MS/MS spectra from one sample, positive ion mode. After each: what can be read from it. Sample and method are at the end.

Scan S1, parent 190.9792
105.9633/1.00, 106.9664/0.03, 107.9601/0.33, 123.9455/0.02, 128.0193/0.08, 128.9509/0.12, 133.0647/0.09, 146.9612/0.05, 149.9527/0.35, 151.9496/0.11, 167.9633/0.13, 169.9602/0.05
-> Likely inorganic or metal-containing ion. Estimated probability 0.80. RT = 0.2 min

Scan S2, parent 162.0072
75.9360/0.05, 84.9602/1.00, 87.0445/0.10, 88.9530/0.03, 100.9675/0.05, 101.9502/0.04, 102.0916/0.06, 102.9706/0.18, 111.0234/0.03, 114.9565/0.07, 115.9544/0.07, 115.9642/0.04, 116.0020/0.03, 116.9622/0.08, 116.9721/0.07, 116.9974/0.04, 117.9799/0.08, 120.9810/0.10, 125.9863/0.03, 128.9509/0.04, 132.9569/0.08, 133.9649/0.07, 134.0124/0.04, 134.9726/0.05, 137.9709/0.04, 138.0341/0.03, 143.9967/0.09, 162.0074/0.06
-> Likely inorganic or metal-containing ion. Estimated probability 0.80. RT = 0.3 min

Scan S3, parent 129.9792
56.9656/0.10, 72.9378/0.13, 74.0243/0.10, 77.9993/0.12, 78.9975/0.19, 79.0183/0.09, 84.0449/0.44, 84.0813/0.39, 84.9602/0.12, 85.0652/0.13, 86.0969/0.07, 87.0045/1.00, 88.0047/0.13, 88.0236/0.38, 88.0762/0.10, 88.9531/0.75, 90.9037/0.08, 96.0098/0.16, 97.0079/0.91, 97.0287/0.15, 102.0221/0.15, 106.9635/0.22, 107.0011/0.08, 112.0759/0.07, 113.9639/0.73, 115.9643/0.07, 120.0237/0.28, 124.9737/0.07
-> Probably not a sample metabolite as such: nickel adduct ion, NiC3H6NO+. A better scan would help confirm this. Estimated probability 0.90. RT = 0.3 min

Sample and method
Organism: Homo sapiens
Instrument: Q Exactive
Run details: material: blood plasma
Title: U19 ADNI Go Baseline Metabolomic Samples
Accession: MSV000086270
